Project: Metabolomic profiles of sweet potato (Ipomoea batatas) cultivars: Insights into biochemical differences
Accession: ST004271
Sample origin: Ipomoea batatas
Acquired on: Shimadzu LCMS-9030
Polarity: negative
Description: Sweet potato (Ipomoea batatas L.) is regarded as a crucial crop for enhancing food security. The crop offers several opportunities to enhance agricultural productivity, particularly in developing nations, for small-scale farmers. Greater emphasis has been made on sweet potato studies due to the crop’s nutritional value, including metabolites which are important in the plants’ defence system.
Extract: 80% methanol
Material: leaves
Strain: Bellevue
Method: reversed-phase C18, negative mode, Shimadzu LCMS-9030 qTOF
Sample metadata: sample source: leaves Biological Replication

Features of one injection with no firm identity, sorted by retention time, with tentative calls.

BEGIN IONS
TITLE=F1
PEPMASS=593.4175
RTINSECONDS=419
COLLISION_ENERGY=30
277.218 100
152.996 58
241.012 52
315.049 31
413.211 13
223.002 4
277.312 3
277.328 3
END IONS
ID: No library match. Tentative formulas, best first: C31H62O8P- 0.51. The first would be C31H63O8P as [M-H]-. If C31H62O8P-: assigned ions: 277.218 C18H29O2-, 241.012 C6H10O8P-, 223.002 C6H8O7P-, 152.996 C3H6O5P-. The spectrum may be mixed.

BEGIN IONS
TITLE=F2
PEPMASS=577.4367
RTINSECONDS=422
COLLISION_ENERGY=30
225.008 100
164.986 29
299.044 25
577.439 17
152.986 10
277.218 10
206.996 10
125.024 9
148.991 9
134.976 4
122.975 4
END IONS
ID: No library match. Tentative formulas, best first: C30H62N2O6P- 0.18. The spectrum may be mixed.

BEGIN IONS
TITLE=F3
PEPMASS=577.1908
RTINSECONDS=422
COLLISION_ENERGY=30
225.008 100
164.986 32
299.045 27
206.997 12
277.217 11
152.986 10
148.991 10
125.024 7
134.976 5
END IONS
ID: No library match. Tentative formulas, best first: C24H37N2O10S2- 0.34. The spectrum may be mixed.

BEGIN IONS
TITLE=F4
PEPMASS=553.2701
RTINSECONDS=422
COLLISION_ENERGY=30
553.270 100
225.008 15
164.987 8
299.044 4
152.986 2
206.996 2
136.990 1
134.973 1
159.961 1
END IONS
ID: [M-H]- of C25H46O11S; a weak lead is CCCCCCC=CCCCCCCCC(=O)OC(CO)COC1OC(CS(=O)(=O)O)C(O)C(O)C1O or something close to it. Class: Glycerolipids.
Fragment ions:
- m/z 553.270 C25H45O11S- (precursor)
- m/z 299.044 C9H15O9S-
- m/z 225.008 C6H9O7S-
- m/z 206.996 C6H7O6S-
- m/z 164.987 C4H5O5S-
- m/z 152.986 C3H5O5S-

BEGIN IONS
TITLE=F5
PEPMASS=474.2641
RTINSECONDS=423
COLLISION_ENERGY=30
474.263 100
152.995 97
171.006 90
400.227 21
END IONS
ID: Ion formula probably C23H41NO7P-. Class: Glycerophospholipids.
Fragment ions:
- m/z 474.263 C23H41NO7P- (precursor)
- m/z 400.227 C20H35NO5P- (loss of C3H6O2)
- m/z 171.006 C3H8O6P-
- m/z 152.995 C3H6O5P-

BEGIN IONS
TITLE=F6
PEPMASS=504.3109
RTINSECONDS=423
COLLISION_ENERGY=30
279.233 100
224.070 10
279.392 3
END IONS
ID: Ion formula probably C25H47NO7P-. Class: Glycerophospholipids.
Fragment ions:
- m/z 279.233 C18H31O2-
- m/z 224.070 C7H15NO5P-

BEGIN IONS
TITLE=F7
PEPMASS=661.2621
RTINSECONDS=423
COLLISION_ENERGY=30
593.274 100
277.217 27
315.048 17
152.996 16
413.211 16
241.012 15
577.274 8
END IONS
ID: Likely the lipid LPI 18:3 (C27H47O12P, [M-H+HCOONa]-). This ion alone may not settle the call.
Fragment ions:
- m/z 593.274 C27H46O12P- (loss of CHNaO2)
- m/z 577.274 C25H47NaO11P- (loss of C3O3)
- m/z 277.217 C18H29O2-

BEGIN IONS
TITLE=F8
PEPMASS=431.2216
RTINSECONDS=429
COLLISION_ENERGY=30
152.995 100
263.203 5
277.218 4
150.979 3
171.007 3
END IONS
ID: C21H36O7P-; most likely C21H37O7P as [M-H]-. No structure assigned. Class: Glycerophospholipids.
Fragment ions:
- m/z 152.995 C3H6O5P-

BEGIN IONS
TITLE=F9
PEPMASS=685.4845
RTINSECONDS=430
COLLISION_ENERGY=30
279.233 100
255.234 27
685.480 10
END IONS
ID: C38H70O8P-; most likely C38H71O8P as [M-H]-. No structure assigned. Class: Glycerophospholipids.
Structure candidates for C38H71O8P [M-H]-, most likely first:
- CCCCCC=CCC=CCCCCCCCC(=O)OC(COC(=O)CCCCCCCCCCCCCCC)COP(=O)(O)OC (30%)
- CCCCCC=CCC=CCCCCCCCC(=O)OCC(COP(=O)(O)OC)OC(=O)CCCCCCCCCCCCCCC (in silico) (4%)
- not listed (66%)
Fragment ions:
- m/z 685.480 C38H70O8P- (precursor)
- m/z 279.233 C18H31O2-
- m/z 255.234 C16H31O2-

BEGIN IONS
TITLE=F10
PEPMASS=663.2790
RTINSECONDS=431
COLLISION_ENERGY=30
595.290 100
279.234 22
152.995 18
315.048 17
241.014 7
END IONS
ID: Likely the lipid LPI 18:2 (C27H49O12P, [M-H+HCOONa]-). This ion alone may not settle the call.
Fragment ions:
- m/z 595.290 C27H48O12P- (loss of CHNaO2)

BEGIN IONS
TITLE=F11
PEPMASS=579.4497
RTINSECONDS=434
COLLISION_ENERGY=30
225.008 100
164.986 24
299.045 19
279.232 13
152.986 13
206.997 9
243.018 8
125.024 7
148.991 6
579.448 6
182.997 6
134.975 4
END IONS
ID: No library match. Formula: undetermined. The spectrum may be mixed.

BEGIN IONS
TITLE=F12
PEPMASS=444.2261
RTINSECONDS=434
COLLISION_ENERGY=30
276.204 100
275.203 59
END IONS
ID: Ion formula probably C22H36O7P-. What was isolated is the M+1 isotope of that ion.

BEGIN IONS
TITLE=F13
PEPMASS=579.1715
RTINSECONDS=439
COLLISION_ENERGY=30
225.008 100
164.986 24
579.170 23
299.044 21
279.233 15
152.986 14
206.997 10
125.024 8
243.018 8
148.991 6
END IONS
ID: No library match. Tentative formulas, best first: C31H31O9S- 0.12. The spectrum may be mixed.

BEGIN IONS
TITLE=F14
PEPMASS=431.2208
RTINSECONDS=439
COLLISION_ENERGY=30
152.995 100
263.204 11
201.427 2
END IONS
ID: Likely the lipid LPA 18:3 (C21H37O7P, [M-H]-).
Fragment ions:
- m/z 152.995 C3H6O5P-

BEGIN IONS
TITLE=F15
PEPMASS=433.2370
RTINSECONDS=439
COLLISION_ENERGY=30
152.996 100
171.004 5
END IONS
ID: Likely the lipid LPA 18:2 (C21H39O7P, [M-H]-).
Fragment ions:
- m/z 152.996 C3H6O5P-

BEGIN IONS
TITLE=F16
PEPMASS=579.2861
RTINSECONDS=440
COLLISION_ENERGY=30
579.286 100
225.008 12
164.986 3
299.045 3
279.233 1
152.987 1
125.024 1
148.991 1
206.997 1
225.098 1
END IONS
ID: Likely the lipid SQMG 18:2 (C27H48O11S, [M-H]-).
Fragment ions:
- m/z 579.286 C27H47O11S- (precursor)
- m/z 299.045 C9H15O9S-
- m/z 279.233 C18H31O2-
- m/z 225.098 C8H17O7-
- m/z 225.008 C6H9O7S-
- m/z 206.997 C6H7O6S-
- m/z 164.986 C4H5O5S-
- m/z 152.987 C3H5O5S-
- m/z 148.991 C4H5O4S-
- m/z 125.024 C6H5O3-

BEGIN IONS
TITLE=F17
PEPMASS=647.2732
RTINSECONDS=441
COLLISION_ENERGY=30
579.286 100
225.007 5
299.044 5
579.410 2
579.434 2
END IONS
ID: A weak lead: SQMG 18:2, C27H48O11S, [M-H+HCOONa]-. This ion alone may not settle the call.
Fragment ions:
- m/z 579.286 C27H47O11S- (loss of CHNaO2)
- m/z 299.044 C9H15O9S-
- m/z 225.007 C6H9O7S-

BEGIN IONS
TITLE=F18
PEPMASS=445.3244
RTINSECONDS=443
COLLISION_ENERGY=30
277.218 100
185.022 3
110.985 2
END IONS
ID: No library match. Tentative formulas, best first: C28H46O2P- 0.16. The spectrum may be mixed.

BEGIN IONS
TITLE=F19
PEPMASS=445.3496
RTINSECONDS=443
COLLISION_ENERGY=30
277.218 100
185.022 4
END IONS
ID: Likely multiply charged ion. This ion alone may not settle the call. The spectrum may be mixed.

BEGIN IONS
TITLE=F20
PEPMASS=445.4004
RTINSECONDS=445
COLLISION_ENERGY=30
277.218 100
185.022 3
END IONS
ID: Likely multiply charged ion. This ion alone may not settle the call. The spectrum may be mixed.

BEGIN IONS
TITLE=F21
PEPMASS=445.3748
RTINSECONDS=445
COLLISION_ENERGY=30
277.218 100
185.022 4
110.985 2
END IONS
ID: Likely multiply charged ion. This ion alone may not settle the call. The spectrum may be mixed.

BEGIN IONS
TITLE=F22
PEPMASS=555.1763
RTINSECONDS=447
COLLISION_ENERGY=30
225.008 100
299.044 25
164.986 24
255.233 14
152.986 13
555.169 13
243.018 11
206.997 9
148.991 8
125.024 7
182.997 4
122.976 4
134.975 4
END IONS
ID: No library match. Formula: undetermined. The spectrum may be mixed.
